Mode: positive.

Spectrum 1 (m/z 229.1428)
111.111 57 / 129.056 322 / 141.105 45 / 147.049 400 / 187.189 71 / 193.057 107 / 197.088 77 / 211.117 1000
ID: Tentative composition C12H21O4+. A better scan would help confirm this. Some main peaks are unassigned, so the spectrum may be mixed. Eluted at 10.2 min.

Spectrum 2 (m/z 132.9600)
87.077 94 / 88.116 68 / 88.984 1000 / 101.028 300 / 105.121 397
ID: Likely inorganic or metal-containing ion. A better scan would help confirm this. Confidence 0.78. Eluted at 10.2 min.

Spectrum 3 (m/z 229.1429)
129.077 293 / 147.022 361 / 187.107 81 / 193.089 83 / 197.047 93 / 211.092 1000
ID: Tentative composition C12H21O4+. A better scan would help confirm this. Some main peaks are unassigned, so the spectrum may be mixed. Eluted at 10.2 min.

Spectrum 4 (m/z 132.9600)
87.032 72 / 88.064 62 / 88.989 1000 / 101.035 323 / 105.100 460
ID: Likely inorganic or metal-containing ion. A better scan would help confirm this. Confidence 0.78. Eluted at 10.2 min.

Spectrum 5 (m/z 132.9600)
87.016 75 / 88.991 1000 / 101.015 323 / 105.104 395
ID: Likely inorganic or metal-containing ion. A better scan would help confirm this. Confidence 0.78. Eluted at 10.2 min.

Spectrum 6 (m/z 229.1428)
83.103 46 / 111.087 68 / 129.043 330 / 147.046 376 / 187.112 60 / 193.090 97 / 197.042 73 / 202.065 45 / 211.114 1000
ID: Tentative composition C12H21O4+. A better scan would help confirm this. Some main peaks are unassigned, so the spectrum may be mixed. Eluted at 10.2 min.

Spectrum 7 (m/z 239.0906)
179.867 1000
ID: Tentative composition C12H15O5+. A better scan would help confirm this. Some main peaks are unassigned, so the spectrum may be mixed. Eluted at 10.2 min.

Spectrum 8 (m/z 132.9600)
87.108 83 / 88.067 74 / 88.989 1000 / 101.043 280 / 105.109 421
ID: Likely inorganic or metal-containing ion. A better scan would help confirm this. Confidence 0.78. Eluted at 10.2 min.

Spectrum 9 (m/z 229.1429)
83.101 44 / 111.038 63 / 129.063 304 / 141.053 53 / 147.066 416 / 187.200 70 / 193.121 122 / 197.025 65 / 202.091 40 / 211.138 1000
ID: Tentative composition C12H21O4+. A better scan would help confirm this. Some main peaks are unassigned, so the spectrum may be mixed. Eluted at 10.2 min.

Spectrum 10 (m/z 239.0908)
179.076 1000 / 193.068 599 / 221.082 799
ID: Tentative composition C12H15O5+. A better scan would help confirm this. Some main peaks are unassigned, so the spectrum may be mixed. Eluted at 10.2 min.

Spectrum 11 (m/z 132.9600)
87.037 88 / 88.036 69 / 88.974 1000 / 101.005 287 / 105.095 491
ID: Likely inorganic or metal-containing ion. A better scan would help confirm this. Confidence 0.78. Eluted at 10.3 min.

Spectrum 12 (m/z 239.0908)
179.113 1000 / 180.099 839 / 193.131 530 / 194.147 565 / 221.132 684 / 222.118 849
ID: Tentative composition C12H15O5+. A better scan would help confirm this. Some main peaks are unassigned, so the spectrum may be mixed. Eluted at 10.3 min.

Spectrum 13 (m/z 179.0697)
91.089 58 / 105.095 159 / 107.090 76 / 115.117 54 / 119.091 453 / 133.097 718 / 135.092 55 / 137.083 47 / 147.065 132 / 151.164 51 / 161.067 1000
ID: Tentative composition C10H11O3+. A better scan would help confirm this. Some main peaks are unassigned, so the spectrum may be mixed. Eluted at 10.3 min.

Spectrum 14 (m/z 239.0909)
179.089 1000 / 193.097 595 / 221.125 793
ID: Tentative composition C12H15O5+. A better scan would help confirm this. Some main peaks are unassigned, so the spectrum may be mixed. Eluted at 10.3 min.

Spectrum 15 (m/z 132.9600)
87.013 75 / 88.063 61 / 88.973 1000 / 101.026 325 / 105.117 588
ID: Likely inorganic or metal-containing ion. A better scan would help confirm this. Confidence 0.78. Eluted at 10.3 min.

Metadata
Species: Homo sapiens
Acquired on: LTQ Orbitrap Velos (Thermo Scientific)
Study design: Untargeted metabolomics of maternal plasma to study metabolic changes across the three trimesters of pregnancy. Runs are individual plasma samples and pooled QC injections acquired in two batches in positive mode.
Material: maternal plasma
Data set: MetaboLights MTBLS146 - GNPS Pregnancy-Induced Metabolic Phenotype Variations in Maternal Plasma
